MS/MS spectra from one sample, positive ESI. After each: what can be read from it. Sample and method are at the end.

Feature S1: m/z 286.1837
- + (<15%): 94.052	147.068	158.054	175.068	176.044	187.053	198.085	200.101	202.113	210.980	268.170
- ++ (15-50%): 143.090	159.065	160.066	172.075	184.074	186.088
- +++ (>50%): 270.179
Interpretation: Tentative composition C18H24NO2+. A better scan would help confirm this. Some main peaks are unassigned, so the spectrum may be mixed. tR 3.5 min.

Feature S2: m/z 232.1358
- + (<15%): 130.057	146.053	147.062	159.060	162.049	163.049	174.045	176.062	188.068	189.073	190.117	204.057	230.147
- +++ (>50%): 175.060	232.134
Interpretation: Tentative composition C14H18NO2+. A better scan would help confirm this. Some main peaks are unassigned, so the spectrum may be mixed. tR 3.5 min.

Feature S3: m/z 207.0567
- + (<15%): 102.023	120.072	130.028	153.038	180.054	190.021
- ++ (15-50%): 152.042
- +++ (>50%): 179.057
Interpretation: Tentative composition C13H7N2O+. A better scan would help confirm this. Some main peaks are unassigned, so the spectrum may be mixed. tR 3.4 min.

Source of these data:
Species: Pseudomonas aeruginosa
Mass spectrometer: microTOF LC
This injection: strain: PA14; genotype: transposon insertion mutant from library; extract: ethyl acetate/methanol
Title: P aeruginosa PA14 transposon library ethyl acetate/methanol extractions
